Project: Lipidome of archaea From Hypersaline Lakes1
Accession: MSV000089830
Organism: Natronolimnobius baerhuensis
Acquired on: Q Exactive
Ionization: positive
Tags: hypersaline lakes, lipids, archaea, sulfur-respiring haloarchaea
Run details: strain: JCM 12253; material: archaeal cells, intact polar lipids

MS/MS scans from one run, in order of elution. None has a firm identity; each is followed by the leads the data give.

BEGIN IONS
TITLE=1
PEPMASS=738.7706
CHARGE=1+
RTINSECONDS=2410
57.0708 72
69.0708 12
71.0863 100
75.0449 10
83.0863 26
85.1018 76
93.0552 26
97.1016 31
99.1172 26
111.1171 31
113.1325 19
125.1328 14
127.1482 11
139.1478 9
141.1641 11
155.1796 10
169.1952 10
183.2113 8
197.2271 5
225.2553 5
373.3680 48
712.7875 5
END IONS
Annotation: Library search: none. No confident formula. Fragments with one fitting formula: 169.1952 C12H25+, 155.1796 C11H23+, 141.1641 C10H21+, 127.1482 C9H19+, 125.1328 C9H17+, 113.1325 C8H17+, 111.1171 C8H15+, 99.1172 C7H15+, 97.1016 C7H13+, 93.0552 C3H9O3+, 85.1018 C6H13+, 83.0863 C6H11+, 75.0449 C3H7O2+, 71.0863 C5H11+.

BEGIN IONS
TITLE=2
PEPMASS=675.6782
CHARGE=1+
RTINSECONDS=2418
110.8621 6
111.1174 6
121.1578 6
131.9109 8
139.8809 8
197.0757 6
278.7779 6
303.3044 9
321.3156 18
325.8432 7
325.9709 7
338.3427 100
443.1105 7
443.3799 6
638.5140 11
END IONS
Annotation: The ion at 338.3427 would be the monomer if this is a proton-bound dimer. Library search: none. Formula candidates: C44H87N2O2+, score 0.22. Fragments with one fitting formula: 111.1174 C8H15+.

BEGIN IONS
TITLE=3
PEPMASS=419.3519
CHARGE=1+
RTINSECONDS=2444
57.0709 18 C4H9+
70.9127 3
70.9419 4
71.0863 38 C5H11+
85.1018 23 C6H13+
107.0495 100 C7H7O+
110.8892 4
127.1487 4
131.9026 4
149.0237 18
149.0595 27 C9H9O2+
167.0697 5
196.8727 3
197.1435 3
249.2488 4
264.7189 3
340.8693 3
END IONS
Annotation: Ion C27H47O3+, likely [M+H]+ of C27H46O3; structure open. (p = 0.98).
Chance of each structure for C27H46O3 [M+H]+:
  octadecyl 3-(4-hydroxyphenyl)propanoate, CCCCCCCCCCCCCCCCCCOC(=O)CCc1ccc(O)cc1, p=29%
  something else, p=71%

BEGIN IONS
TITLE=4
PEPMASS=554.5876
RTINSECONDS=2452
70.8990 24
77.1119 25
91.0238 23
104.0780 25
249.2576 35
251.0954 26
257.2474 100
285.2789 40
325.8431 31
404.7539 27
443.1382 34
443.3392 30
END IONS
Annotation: Tentative composition C36H76NO2+.

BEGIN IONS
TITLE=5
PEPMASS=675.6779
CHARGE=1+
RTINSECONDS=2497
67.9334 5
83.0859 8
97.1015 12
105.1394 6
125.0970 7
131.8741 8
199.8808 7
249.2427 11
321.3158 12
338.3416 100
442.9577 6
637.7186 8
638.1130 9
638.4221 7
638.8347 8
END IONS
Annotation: The ion at 338.3416 would be the monomer if this is a proton-bound dimer. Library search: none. No confident formula. Fragments with one fitting formula: 125.0970 C8H13O+, 97.1015 C7H13+, 83.0859 C6H11+.

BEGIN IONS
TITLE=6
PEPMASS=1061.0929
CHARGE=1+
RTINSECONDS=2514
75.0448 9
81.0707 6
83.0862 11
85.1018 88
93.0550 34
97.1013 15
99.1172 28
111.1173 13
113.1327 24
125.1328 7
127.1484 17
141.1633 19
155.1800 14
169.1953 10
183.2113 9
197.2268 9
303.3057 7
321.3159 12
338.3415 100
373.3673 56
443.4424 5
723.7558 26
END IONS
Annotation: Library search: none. No confident formula. Fragments with one fitting formula: 169.1953 C12H25+, 155.1800 C11H23+, 127.1484 C9H19+, 125.1328 C9H17+, 113.1327 C8H17+, 111.1173 C8H15+, 99.1172 C7H15+, 97.1013 C7H13+, 93.0550 C3H9O3+, 85.1018 C6H13+, 83.0862 C6H11+, 81.0707 C6H9+, 75.0448 C3H7O2+.

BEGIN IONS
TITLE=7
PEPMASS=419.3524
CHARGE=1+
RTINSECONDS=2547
57.0708 20 C4H9+
59.0577 3
67.0056 2
71.0864 36 C5H11+
85.1018 21 C6H13+
91.9663 3
107.0496 100 C7H7O+
121.0650 3
149.0233 19
149.0599 29 C9H9O2+
167.0707 4
181.8543 3
325.8864 4
END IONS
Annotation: Ion C27H47O3+, likely [M+H]+ of C27H46O3; structure open. (p = 0.99).
Chance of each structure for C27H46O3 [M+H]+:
  octadecyl 3-(4-hydroxyphenyl)propanoate, CCCCCCCCCCCCCCCCCCOC(=O)CCc1ccc(O)cc1, p=29%
  something else, p=71%

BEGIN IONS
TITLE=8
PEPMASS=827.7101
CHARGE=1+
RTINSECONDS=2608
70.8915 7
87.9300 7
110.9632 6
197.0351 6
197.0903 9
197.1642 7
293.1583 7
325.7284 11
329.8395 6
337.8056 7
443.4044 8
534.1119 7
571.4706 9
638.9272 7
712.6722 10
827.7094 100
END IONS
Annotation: Ion formula C51H96NaO6+; adduct and structure open. This ion alone may not settle the call.

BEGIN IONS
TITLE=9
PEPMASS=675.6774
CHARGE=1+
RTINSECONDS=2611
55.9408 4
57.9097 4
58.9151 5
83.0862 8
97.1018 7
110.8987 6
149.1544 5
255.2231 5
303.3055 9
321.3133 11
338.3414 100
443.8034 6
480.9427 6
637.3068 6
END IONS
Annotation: The ion at 338.3414 would be the monomer if this is a proton-bound dimer. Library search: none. No confident formula. Fragments with one fitting formula: 97.1018 C7H13+, 83.0862 C6H11+.

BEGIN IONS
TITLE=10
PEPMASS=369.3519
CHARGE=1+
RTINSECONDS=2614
57.0708 7 C4H9+
71.0862 5 C5H11+
81.0705 9 C6H9+
83.0861 5 C6H11+
85.1015 4 C6H13+
95.0861 9 C7H11+
97.1014 6 C7H13+
109.1014 11 C8H13+
131.9843 4
133.1012 6 C10H13+
135.1178 8 C10H15+
147.1167 12 C11H15+
149.1331 7 C11H17+
161.1329 14 C12H17+
163.1487 5 C12H19+
175.1482 6 C13H19+
205.1962 5 C15H25+
213.7879 4
219.2094 5
369.3517 100 precursor
END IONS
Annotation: Tentatively 5-beta-cholestan-3-beta,6-beta-diol, CC(C)CCCC(C)C1CCC2C3CC(O)C4CC(O)CCC4(C)C3CCC12C or a related isomer (C27H48O2, [M+H-2H2O]+). (p = 0.67)

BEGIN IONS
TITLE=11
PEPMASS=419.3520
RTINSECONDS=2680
57.0708 21 C4H9+
68.9610 3
70.9788 3
71.0863 45 C5H11+
85.1018 27 C6H13+
107.0496 100 C7H7O+
121.0649 5 C8H9O+
127.1483 7 C9H19+
131.9257 4
131.9383 3
145.9824 3
149.0236 23
149.0599 42 C9H9O2+
167.0699 7
240.2027 4
297.0711 4
315.3731 4
322.7502 4
326.1720 4
350.1711 4
389.1753 4
410.4165 4
END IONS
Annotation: Ion C27H47O3+, likely [M+H]+ of C27H46O3; structure open. (p = 0.98).
Chance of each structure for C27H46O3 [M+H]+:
  octadecyl 3-(4-hydroxyphenyl)propanoate, CCCCCCCCCCCCCCCCCCOC(=O)CCc1ccc(O)cc1, p=29%
  something else, p=71%

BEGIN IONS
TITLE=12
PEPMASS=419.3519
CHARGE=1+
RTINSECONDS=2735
57.0707 13 C4H9+
71.0863 32 C5H11+
81.9502 3
85.1018 21 C6H13+
90.9774 3
107.0494 100 C7H7O+
121.0655 3
140.8311 2
141.1294 3
149.0235 16
149.0597 29 C9H9O2+
160.9467 3
165.9630 3
167.0707 4 C9H11O3+
197.0176 3
197.0826 3
237.7760 3
274.1360 3
END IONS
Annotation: Ion C27H47O3+, likely [M+H]+ of C27H46O3; structure open. Likely class: Fatty Acyls. (p = 0.98).
Chance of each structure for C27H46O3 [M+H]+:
  octadecyl 3-(4-hydroxyphenyl)propanoate, CCCCCCCCCCCCCCCCCCOC(=O)CCc1ccc(O)cc1, p=29%
  something else, p=71%

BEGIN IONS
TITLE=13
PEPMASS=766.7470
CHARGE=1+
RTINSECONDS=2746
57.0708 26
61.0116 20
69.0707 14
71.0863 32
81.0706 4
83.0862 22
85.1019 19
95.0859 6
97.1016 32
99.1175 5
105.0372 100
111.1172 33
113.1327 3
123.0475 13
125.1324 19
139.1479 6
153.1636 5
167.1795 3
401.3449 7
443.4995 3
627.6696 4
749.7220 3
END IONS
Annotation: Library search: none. No confident formula. Fragments with one fitting formula: 111.1172 C8H15+, 97.1016 C7H13+, 95.0859 C7H11+, 85.1019 C6H13+, 83.0862 C6H11+, 71.0863 C5H11+, 69.0707 C5H9+.

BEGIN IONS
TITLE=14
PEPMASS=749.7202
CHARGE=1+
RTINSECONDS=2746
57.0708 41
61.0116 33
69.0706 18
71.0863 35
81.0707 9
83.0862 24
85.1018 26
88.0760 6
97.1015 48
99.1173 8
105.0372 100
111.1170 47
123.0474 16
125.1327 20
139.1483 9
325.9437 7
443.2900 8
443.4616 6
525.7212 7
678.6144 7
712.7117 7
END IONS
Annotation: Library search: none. Formula candidates: C49H97O2S+, score 0.20. Fragments with one fitting formula: 139.1483 C10H19+, 125.1327 C9H17+, 111.1170 C8H15+, 99.1173 C7H15+, 97.1015 C7H13+, 88.0760 C4H10NO+, 85.1018 C6H13+, 83.0862 C6H11+, 81.0707 C6H9+, 71.0863 C5H11+, 69.0706 C5H9+.

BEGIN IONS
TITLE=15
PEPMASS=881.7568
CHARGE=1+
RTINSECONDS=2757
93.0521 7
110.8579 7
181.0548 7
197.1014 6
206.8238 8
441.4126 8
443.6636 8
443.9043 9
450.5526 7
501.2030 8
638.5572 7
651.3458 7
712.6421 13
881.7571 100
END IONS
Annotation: Ion formula C55H102NaO6+; adduct and structure open. This ion alone may not settle the call.

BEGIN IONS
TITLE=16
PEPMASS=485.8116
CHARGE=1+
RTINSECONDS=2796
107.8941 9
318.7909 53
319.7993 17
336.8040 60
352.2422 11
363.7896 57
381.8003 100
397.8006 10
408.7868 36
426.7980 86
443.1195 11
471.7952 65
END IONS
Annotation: Likely inorganic or metal-containing ion. (p = 0.80)

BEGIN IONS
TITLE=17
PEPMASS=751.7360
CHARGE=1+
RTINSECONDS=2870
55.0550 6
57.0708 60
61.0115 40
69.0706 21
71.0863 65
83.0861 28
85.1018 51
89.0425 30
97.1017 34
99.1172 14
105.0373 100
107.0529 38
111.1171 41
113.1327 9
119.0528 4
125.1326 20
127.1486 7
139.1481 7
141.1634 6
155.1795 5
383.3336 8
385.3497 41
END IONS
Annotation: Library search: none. No confident formula. Fragments with one fitting formula: 155.1795 C11H23+, 127.1486 C9H19+, 125.1326 C9H17+, 113.1327 C8H17+, 111.1171 C8H15+, 99.1172 C7H15+, 97.1017 C7H13+, 85.1018 C6H13+, 83.0861 C6H11+, 71.0863 C5H11+, 69.0706 C5H9+, 55.0550 C4H7+.

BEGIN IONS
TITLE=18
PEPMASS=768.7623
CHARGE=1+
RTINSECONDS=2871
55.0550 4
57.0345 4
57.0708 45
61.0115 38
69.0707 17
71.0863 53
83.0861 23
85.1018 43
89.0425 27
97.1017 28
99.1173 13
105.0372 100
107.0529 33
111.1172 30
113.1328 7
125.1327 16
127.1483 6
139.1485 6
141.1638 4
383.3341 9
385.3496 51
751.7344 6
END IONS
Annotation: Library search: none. No confident formula. Fragments with one fitting formula: 139.1485 C10H19+, 127.1483 C9H19+, 125.1327 C9H17+, 113.1328 C8H17+, 111.1172 C8H15+, 99.1173 C7H15+, 97.1017 C7H13+, 85.1018 C6H13+, 83.0861 C6H11+, 71.0863 C5H11+, 69.0707 C5H9+.

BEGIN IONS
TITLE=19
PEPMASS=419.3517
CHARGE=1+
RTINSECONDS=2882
57.0708 19 C4H9+
66.0414 3
70.8816 3
70.9866 3
71.0863 31 C5H11+
85.1018 20 C6H13+
107.0495 100 C7H7O+
121.0651 6 C8H9O+
127.1473 2
132.1105 3
149.0234 16
149.0599 30 C9H9O2+
167.0697 8
197.1464 3
198.2122 3
215.0081 3
325.6773 5
416.0229 3
END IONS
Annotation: Ion C27H47O3+, likely [M+H]+ of C27H46O3; structure open. (p = 0.98).
Chance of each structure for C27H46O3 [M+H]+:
  octadecyl 3-(4-hydroxyphenyl)propanoate, CCCCCCCCCCCCCCCCCCOC(=O)CCc1ccc(O)cc1, p=29%
  something else, p=71%

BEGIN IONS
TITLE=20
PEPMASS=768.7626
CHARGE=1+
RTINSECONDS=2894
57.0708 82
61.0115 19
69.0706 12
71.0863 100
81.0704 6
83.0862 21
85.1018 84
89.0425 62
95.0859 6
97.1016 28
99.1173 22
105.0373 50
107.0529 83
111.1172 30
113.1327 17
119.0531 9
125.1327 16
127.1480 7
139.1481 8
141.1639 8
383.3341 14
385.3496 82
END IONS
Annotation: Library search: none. No confident formula. Fragments with one fitting formula: 141.1639 C10H21+, 125.1327 C9H17+, 113.1327 C8H17+, 111.1172 C8H15+, 99.1173 C7H15+, 97.1016 C7H13+, 95.0859 C7H11+, 85.1018 C6H13+, 83.0862 C6H11+, 81.0704 C6H9+, 71.0863 C5H11+, 69.0706 C5H9+.

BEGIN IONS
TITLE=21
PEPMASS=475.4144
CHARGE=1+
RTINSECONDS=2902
57.0707 8 C4H9+
71.0863 7 C5H11+
85.1018 5 C6H13+
107.0495 100 C7H7O+
121.0648 2
149.0597 83 C9H9O2+
163.1116 13 C11H15O+
167.0702 28 C9H11O3+
205.1222 4 C13H17O2+
419.3524 3
END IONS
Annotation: [M+H]+ of C31H54O3; probably octadecyl 3-(3-tert-butyl-4-hydroxyphenyl)propanoate, CCCCCCCCCCCCCCCCCCOC(=O)CCc1ccc(O)c(C(C)(C)C)c1 or a near isomer. Likely class: Fatty Acyls. (p = 0.71).
Chance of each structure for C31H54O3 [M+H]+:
  octadecyl 3-(3-tert-butyl-4-hydroxyphenyl)propanoate, CCCCCCCCCCCCCCCCCCOC(=O)CCc1ccc(O)c(C(C)(C)C)c1, p=71%
  tetradecyl 3-(3,5-ditert-butyl-4-hydroxyphenyl)propanoate, CCCCCCCCCCCCCCOC(=O)CCc1cc(C(C)(C)C)c(O)c(C(C)(C)C)c1, p=4%
  something else, p=25%

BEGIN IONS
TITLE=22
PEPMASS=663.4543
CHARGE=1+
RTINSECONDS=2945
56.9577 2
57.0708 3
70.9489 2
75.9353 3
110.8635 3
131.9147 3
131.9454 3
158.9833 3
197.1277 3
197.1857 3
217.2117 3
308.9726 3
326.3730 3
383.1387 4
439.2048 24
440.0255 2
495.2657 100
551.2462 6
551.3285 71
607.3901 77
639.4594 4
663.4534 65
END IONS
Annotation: Tentative composition C42H64O4P+. This spectrum alone may not be enough to confirm it.
